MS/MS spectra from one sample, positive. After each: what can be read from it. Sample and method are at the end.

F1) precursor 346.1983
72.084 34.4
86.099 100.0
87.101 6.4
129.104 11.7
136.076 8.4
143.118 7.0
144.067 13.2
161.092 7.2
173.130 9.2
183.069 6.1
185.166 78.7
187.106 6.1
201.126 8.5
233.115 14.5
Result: Composition C15H28N3O6+; not identified further. Much of the strong signal is not assigned to this ion. Eluted at 0.7 min.

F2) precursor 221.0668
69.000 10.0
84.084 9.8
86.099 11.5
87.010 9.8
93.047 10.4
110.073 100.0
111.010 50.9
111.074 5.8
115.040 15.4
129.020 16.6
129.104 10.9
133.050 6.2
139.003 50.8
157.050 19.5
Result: Precursor loses CH2O2 + H2O to 157.050. Low-mass fragments fit 87.010 C3H3O3+. Candidate ion formulas, none certain: C9H9N4O3+, score 0.14. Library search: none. Eluted at 0.8 min.

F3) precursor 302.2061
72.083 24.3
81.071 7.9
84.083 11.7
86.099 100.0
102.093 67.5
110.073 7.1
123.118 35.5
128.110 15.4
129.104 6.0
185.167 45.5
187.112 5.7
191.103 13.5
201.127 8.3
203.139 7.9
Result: Low-mass fragments fit 123.118 C9H15+, 86.099 C5H12N+, 84.083 C5H10N+, 81.071 C6H9+. Formula: undetermined. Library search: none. Eluted at 0.8 min.

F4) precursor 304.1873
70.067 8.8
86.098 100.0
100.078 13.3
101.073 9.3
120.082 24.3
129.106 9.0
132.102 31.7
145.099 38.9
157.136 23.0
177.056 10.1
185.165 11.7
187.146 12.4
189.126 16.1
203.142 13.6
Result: C13H26N3O5+; most likely C13H25N3O5 as [M+H]+. No structure assigned. This scan alone may not settle the call. Estimated probability 0.85. Eluted at 1.1 min.
Possible structures for C13H25N3O5 [M+H]+ (probability): Thr-Ala-Leu, CC(C)CC(NC(=O)C(C)NC(=O)C(N)C(C)O)C(=O)O: 0.08 | Thr-Ala-Ile, CCC(C)C(NC(=O)C(C)NC(=O)C(N)C(C)O)C(=O)O: 0.08 | not listed: 0.84
Peak assignments: 86.098 C5H12N+ | 101.073 C4H9N2O+ | 120.082 C8H10N+ | 132.102 C6H14NO2+ | 145.099 C6H13N2O2+ | 157.136 C8H17N2O+ | 185.165 C10H21N2O+ | 187.146 C9H19N2O2+ | 189.126 C8H17N2O3+ | 203.142 C9H19N2O3+

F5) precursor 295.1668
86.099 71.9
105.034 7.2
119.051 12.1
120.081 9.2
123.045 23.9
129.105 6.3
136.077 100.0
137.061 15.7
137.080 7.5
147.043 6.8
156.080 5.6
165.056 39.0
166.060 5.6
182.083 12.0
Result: Tentatively H-Leu-Tyr-OH, CC(C)CC(N)C(=O)NC(Cc1ccc(O)cc1)C(=O)O or a related isomer (C15H22N2O4, [M+H]+). Likely class: Carboxylic acids and derivatives. Estimated probability 0.57. Eluted at 1.3 min.
Possible structures for C15H22N2O4 [M+H]+ (probability): H-Leu-Tyr-OH, CC(C)CC(N)C(=O)NC(Cc1ccc(O)cc1)C(=O)O: 0.57 | Ile-Tyr, CCC(C)C(N)C(=O)NC(Cc1ccc(O)cc1)C(=O)O: 0.09 | not listed: 0.34
Peak assignments: 105.034 C7H5O+ | 119.051 C8H7O+ | 120.081 C8H10N+ | 123.045 C7H7O2+ | 136.077 C8H10NO+ | 137.061 C8H9O2+ | 165.056 C9H9O3+ | 182.083 C9H12NO3+

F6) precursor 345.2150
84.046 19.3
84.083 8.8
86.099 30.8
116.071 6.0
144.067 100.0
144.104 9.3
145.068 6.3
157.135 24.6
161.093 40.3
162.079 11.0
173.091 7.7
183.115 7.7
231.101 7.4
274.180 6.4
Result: C15H29N4O5+; most likely C15H28N4O5 as [M+H]+. No structure assigned. Likely class: Polypeptides. Estimated probability 0.79. Eluted at 1.4 min.
Peak assignments: 84.046 C4H6NO+ | 116.071 C5H10NO2+ | 144.067 C6H10NO3+ | 144.104 C7H14NO2+ | 157.135 C8H17N2O+ | 161.093 C6H13N2O3+ | 162.079 C6H12NO4+ | 183.115 C9H15N2O2+ | 231.101 C9H15N2O5+ | 274.180 C12H24N3O4+

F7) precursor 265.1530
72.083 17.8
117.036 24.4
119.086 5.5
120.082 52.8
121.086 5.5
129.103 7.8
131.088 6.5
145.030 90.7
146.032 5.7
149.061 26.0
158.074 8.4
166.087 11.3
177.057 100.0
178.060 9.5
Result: Tentative composition C14H21N2O3+. This scan alone may not settle the call. Estimated probability 0.52. Eluted at 2.1 min.
Peak assignments: 72.083 C4H10N+ | 117.036 C8H5O+ | 119.086 C9H11+ | 120.082 C8H10N+ | 129.103 C6H13N2O+ | 131.088 C10H11+ | 145.030 C9H5O2+ | 149.061 C9H9O2+ | 166.087 C9H12NO2+ | 177.057 C10H9O3+

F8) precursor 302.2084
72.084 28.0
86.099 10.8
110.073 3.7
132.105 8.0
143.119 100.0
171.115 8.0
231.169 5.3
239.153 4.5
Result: Low-mass fragments fit 86.099 C5H12N+. Candidate ion formulas, none certain: C14H28N3O4+, score 0.20. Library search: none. Eluted at 2.8 min.

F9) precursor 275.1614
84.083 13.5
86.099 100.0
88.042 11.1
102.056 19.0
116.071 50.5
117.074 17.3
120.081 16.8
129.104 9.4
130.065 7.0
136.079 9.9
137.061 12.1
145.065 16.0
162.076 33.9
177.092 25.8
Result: C12H23N2O5+; most likely C12H22N2O5 as [M+H]+. No structure assigned. Likely class: Carboxylic acids and derivatives. Estimated probability 0.76. Eluted at 2.8 min.
Peak assignments: 84.083 C5H10N+ | 102.056 C4H8NO2+ | 116.071 C5H10NO2+ | 120.081 C8H10N+ | 129.104 C6H13N2O+ | 130.065 C9H8N+ | 137.061 C8H9O2+ | 145.065 C10H9O+ | 162.076 C6H12NO4+ | 177.092 C11H13O2+

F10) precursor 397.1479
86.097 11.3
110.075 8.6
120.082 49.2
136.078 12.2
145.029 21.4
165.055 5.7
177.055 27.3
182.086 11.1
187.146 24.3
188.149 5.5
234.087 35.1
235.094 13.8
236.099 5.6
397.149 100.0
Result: Precursor loses C6H10O5 to 235.094. Low-mass fragments fit 120.082 C8H10N+, 86.097 C5H12N+. Formula: undetermined. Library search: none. Eluted at 2.9 min.

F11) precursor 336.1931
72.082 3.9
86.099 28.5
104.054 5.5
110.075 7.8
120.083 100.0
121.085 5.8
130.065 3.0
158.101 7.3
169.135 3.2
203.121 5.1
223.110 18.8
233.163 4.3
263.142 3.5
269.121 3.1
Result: Tentatively Phe-Ile-Gly, CCC(C)C(NC(=O)C(N)Cc1ccccc1)C(=O)NCC(=O)O or a related isomer (C17H25N3O4, [M+H]+). Estimated probability 0.52. Eluted at 2.9 min.
Possible structures for C17H25N3O4 [M+H]+ (probability): Phe-Leu-Gly, CC(C)CC(NC(=O)C(N)Cc1ccccc1)C(=O)NCC(=O)O: 0.11 | Phe-Ile-Gly, CCC(C)C(NC(=O)C(N)Cc1ccccc1)C(=O)NCC(=O)O: 0.10 | not listed: 0.79
Peak assignments: 120.083 C8H10N+ | 203.121 C12H15N2O+ | 223.110 C11H15N2O3+

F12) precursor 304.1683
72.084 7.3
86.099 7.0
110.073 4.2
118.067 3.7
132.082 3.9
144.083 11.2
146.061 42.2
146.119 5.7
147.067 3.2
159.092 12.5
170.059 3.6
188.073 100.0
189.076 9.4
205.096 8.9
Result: Tentatively Val-trp, CC(C)C(N)C(=O)NC(Cc1c[nH]c2ccccc12)C(=O)O or a related isomer (C16H21N3O3, [M+H]+). Likely class: Carboxylic acids and derivatives. Estimated probability 0.62. Eluted at 2.9 min.
Possible structures for C16H21N3O3 [M+H]+ (probability): Val-trp, CC(C)C(N)C(=O)NC(Cc1c[nH]c2ccccc12)C(=O)O: 0.62 | 2-(2-aminopentanoylamino)-3-(1H-indol-3-yl)propanoic acid, CCCC(N)C(=O)NC(Cc1c[nH]c2ccccc12)C(=O)O: 0.07 | tryptophylvaline, CC(C)C(NC(=O)C(N)Cc1c[nH]c2ccccc12)C(=O)O: 0.04 | not listed: 0.27
Peak assignments: 110.073 C5H8N3+ | 144.083 C10H10N+ | 146.061 C9H8NO+ | 146.119 C7H16NO2+ | 159.092 C10H11N2+ | 188.073 C11H10NO2+

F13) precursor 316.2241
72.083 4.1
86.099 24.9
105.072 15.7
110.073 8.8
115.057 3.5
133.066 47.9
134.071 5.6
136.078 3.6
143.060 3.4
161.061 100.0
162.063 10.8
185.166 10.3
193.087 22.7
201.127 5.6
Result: C15H30N3O4+; most likely C15H29N3O4 as [M+H]+. No structure assigned. This scan alone may not settle the call. Estimated probability 0.71. Eluted at 3.1 min.
Possible structures for C15H29N3O4 [M+H]+ (probability): Leu-Ile-Ala, CCC(C)C(NC(=O)C(N)CC(C)C)C(=O)NC(C)C(=O)O: 0.08 | Ile-Ile-Ala, CCC(C)C(N)C(=O)NC(C(=O)NC(C)C(=O)O)C(C)CC: 0.04 | Leu-Leu-Ala, CC(C)CC(N)C(=O)NC(CC(C)C)C(=O)NC(C)C(=O)O: 0.03 | not listed: 0.85
Peak assignments: 72.083 C4H10N+ | 105.072 C8H9+ | 110.073 C5H8N3+ | 133.066 C9H9O+ | 161.061 C10H9O2+ | 185.166 C10H21N2O+ | 201.127 C9H17N2O3+

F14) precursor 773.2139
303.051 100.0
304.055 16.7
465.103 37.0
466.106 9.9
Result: Tentatively CC1OC(OCC2OC(Oc3cc(O)c4c(=O)c(OC5OC(CO)C(O)C(O)C5O)c(-c5ccc(O)c(O)c5)oc4c3)C(O)C(O)C2O)C(O)C(O)C1O or a related isomer (C33H40O21, [M+H]+). Likely class: Flavonoids. Estimated probability 0.53. Eluted at 3.2 min.
Peak assignments: 303.051 C15H11O7+ | 465.103 C21H21O12+

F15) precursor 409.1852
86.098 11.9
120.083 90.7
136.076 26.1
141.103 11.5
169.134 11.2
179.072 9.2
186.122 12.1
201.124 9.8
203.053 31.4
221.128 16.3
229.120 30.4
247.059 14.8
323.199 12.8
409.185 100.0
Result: Precursor loses C6H12O6 to 229.120. Low-mass fragments fit 120.083 C8H10N+, 86.098 C5H12N+. Formula: undetermined. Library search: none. Eluted at 3.2 min.

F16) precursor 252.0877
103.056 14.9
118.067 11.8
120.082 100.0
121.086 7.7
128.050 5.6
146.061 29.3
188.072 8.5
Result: [M+H]+ of C12H13NO5; best candidate, uncertain: n-carboxyacetyl-d-phenylalanine, O=C(O)CC(=O)NC(Cc1ccccc1)C(=O)O. Estimated probability 0.52. Eluted at 3.3 min.
Possible structures for C12H13NO5 [M+H]+ (probability): n-carboxyacetyl-d-phenylalanine, O=C(O)CC(=O)NC(Cc1ccccc1)C(=O)O: 0.52 | not listed: 0.48
Peak assignments: 103.056 C8H7+ | 118.067 C8H8N+ | 120.082 C8H10N+ | 128.050 C9H6N+ | 146.061 C9H8NO+ | 188.072 C11H10NO2+

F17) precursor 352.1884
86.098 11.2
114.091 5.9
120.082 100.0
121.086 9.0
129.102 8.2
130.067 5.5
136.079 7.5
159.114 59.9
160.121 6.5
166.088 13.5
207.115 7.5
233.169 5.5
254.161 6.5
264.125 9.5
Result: Tentatively Ser-Val-Phe, CC(C)C(NC(=O)C(N)CO)C(=O)NC(Cc1ccccc1)C(=O)O or a related isomer (C17H25N3O5, [M+H]+). Estimated probability 0.53. Eluted at 3.3 min.
Possible structures for C17H25N3O5 [M+H]+ (probability): Ser-Val-Phe, CC(C)C(NC(=O)C(N)CO)C(=O)NC(Cc1ccccc1)C(=O)O: 0.53 | not listed: 0.47
Peak assignments: 86.098 C5H12N+ | 114.091 C6H12NO+ | 120.082 C8H10N+ | 129.102 C6H13N2O+ | 130.067 C9H8N+ | 159.114 C7H15N2O2+ | 166.088 C9H12NO2+ | 207.115 C11H15N2O2+ | 233.169 C14H21N2O+ | 264.125 C14H18NO4+

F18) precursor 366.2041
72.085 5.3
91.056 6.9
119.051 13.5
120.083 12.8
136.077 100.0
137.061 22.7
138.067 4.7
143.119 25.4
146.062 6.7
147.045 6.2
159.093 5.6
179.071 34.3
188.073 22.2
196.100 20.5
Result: C18H28N3O5+; most likely C18H27N3O5 as [M+H]+. No structure assigned. Estimated probability 0.81. Eluted at 3.3 min.
Peak assignments: 91.056 C7H7+ | 119.051 C8H7O+ | 120.083 C8H10N+ | 136.077 C8H10NO+ | 137.061 C8H9O2+ | 143.119 C7H15N2O+ | 146.062 C9H8NO+ | 147.045 C9H7O2+ | 159.093 C10H11N2+ | 179.071 C10H11O3+ | 188.073 C11H10NO2+ | 196.100 C10H14NO3+

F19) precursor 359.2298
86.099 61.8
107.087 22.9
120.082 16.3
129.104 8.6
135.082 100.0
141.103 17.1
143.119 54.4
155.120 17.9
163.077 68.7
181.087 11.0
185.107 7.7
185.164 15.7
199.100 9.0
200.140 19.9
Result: Low-mass fragments fit 120.082 C8H10N+, 107.087 C8H11+. Formula: undetermined. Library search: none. Eluted at 3.3 min.

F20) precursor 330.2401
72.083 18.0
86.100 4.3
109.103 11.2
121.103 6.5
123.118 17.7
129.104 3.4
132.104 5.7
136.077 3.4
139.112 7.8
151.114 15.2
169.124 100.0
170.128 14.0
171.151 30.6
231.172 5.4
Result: C16H32N3O4+; most likely C16H31N3O4 as [M+H]+. No structure assigned. This scan alone may not settle the call. Estimated probability 0.85. Eluted at 3.4 min.
Peak assignments: 109.103 C8H13+ | 121.103 C9H13+ | 123.118 C9H15+ | 132.104 C6H14NO2+ | 139.112 C9H15O+ | 151.114 C10H15O+ | 169.124 C10H17O2+ | 171.151 C9H19N2O+ | 231.172 C11H23N2O3+

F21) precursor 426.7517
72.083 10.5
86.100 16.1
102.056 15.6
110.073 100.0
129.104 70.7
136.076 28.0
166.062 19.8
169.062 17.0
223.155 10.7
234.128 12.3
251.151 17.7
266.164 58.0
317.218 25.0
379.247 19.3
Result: Low-mass fragments fit 102.056 C4H8NO2+. Formula: undetermined. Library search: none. Eluted at 3.5 min.

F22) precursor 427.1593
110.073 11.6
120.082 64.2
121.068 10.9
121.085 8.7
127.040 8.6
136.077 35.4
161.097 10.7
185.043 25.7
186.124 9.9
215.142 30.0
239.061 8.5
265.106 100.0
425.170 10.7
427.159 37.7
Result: Precursor loses C6H10O5 to 265.106. Low-mass fragments fit 120.082 C8H10N+. Formula: undetermined. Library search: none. Eluted at 3.5 min.

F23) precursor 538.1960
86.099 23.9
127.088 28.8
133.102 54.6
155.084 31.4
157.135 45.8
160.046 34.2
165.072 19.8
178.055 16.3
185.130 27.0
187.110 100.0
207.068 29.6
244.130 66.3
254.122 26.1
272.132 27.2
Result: Composition C25H32NO12+; not identified further. This scan alone may not settle the call. Eluted at 3.5 min.

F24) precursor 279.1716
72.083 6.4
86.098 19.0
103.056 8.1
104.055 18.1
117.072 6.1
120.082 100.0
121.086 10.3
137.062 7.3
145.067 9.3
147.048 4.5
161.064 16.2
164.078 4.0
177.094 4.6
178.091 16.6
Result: C15H23N2O3+; most likely C15H22N2O3 as [M+H]+. No structure assigned. Likely class: Carboxylic acids and derivatives. Estimated probability 0.94. Eluted at 3.5 min.
Possible structures for C15H22N2O3 [M+H]+ (probability): H-Phe-Leu-OH, CC(C)CC(NC(=O)C(N)Cc1ccccc1)C(=O)O: 0.15 | Phenylalanylisoleucine, CCC(C)C(NC(=O)C(N)Cc1ccccc1)C(=O)O: 0.06 | not listed: 0.79
Peak assignments: 72.083 C4H10N+ | 86.098 C5H12N+ | 103.056 C8H7+ | 117.072 C9H9+ | 120.082 C8H10N+ | 137.062 C8H9O2+ | 145.067 C10H9O+ | 177.094 C11H13O2+

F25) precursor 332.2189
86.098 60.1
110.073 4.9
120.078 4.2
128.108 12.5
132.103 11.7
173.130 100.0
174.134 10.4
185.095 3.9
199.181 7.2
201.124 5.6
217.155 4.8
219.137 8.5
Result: Tentatively Ser-Ile-Leu, CCC(C)C(NC(=O)C(N)CO)C(=O)NC(CC(C)C)C(=O)O or a related isomer (C15H29N3O5, [M+H]+). Likely class: Carboxylic acids and derivatives. Estimated probability 0.51. Eluted at 3.5 min.
Possible structures for C15H29N3O5 [M+H]+ (probability): Ser-Ile-Ile, CCC(C)C(NC(=O)C(NC(=O)C(N)CO)C(C)CC)C(=O)O: 0.16 | Ser-Ile-Leu, CCC(C)C(NC(=O)C(N)CO)C(=O)NC(CC(C)C)C(=O)O: 0.10 | Ser-Leu-Leu, CC(C)CC(NC(=O)C(CC(C)C)NC(=O)C(N)CO)C(=O)O: 0.04 | Ser-Leu-Ile, CCC(C)C(NC(=O)C(CC(C)C)NC(=O)C(N)CO)C(=O)O: 0.04 | not listed: 0.66
Peak assignments: 86.098 C5H12N+ | 110.073 C5H8N3+ | 120.078 C3H10N3O2+ | 128.108 C7H14NO+ | 132.103 C6H14NO2+ | 173.130 C8H17N2O2+ | 199.181 C11H23N2O+ | 201.124 C9H17N2O3+ | 217.155 C10H21N2O3+ | 219.137 C9H19N2O4+

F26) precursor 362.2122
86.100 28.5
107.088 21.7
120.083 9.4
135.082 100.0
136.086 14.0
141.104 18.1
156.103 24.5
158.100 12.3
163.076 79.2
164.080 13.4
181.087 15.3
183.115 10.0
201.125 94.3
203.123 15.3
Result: Low-mass fragments fit 107.088 C8H11+. Candidate ion formulas, none certain: C16H32N3O4S+, score 0.12. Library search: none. Eluted at 3.6 min.

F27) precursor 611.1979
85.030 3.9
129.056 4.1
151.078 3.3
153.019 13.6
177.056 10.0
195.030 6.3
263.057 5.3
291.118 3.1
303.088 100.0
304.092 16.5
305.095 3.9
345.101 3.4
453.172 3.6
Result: Tentatively Hesperidin, COc1ccc(C2CC(=O)c3c(O)cc(OC4OC(COC5OC(C)C(O)C(O)C5O)C(O)C(O)C4O)cc3O2)cc1O or a related isomer (C28H34O15, [M+H]+). Likely class: Flavonoids. Estimated probability 0.50. Eluted at 3.7 min.
Possible structures for C28H34O15 [M+H]+ (probability): Hesperidin, COc1ccc(C2CC(=O)c3c(O)cc(OC4OC(COC5OC(C)C(O)C(O)C5O)C(O)C(O)C4O)cc3O2)cc1O: 0.50 | Neohesperidin, COc1ccc(C2CC(=O)c3c(O)cc(OC4OC(CO)C(O)C(O)C4OC4OC(C)C(O)C(O)C4O)cc3O2)cc1O: 0.15 | not listed: 0.35
Peak assignments: 129.056 C6H9O3+ | 153.019 C7H5O4+ | 177.056 C10H9O3+ | 195.030 C9H7O5+ | 263.057 C13H11O6+ | 303.088 C16H15O6+

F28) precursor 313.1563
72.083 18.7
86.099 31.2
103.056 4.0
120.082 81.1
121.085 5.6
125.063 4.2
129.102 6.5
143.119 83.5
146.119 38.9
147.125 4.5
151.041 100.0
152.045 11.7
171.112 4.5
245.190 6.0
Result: Tentatively Phe-Phe, NC(Cc1ccccc1)C(=O)NC(Cc1ccccc1)C(=O)O or a related isomer (C18H20N2O3, [M+H]+). Estimated probability 0.56. Eluted at 3.7 min.
Possible structures for C18H20N2O3 [M+H]+ (probability): Phe-Phe, NC(Cc1ccccc1)C(=O)NC(Cc1ccccc1)C(=O)O: 0.34 | not listed: 0.66
Peak assignments: 72.083 C4H10N+ | 86.099 C5H12N+ | 103.056 C8H7+ | 120.082 C8H10N+ | 129.102 C6H13N2O+ | 143.119 C7H15N2O+ | 151.041 C8H7O3+

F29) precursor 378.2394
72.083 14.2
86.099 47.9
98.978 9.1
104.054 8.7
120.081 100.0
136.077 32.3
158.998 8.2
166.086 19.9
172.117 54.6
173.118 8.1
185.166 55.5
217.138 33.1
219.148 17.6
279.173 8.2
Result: Tentatively Val-Leu-Phe, CC(C)CC(NC(=O)C(N)C(C)C)C(=O)NC(Cc1ccccc1)C(=O)O or a related isomer (C20H31N3O4, [M+H]+). Likely class: Polypeptides. Estimated probability 0.51. Eluted at 3.9 min.
Peak assignments: 72.083 C4H10N+ | 120.081 C8H10N+ | 136.077 C8H10NO+ | 166.086 C9H12NO2+ | 185.166 C10H21N2O+ | 279.173 C15H23N2O3+

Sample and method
Source given for the study: food metagenome
MS platform: maXis
Study design: A large collection of diverse food and beverage samples analysed by untargeted LC-MS/MS under the Global FoodOmics protocol. The data are used to build a food chemical inventory and molecular family trees (Qemistree). There is no experimental intervention.
Material: flesh of satsuma mandarin, conventionally grown, whole foods la jolla.
Method: dilution 1x
Data set: GFOP - subsets - Qemistree
Tags: food, global foodomics
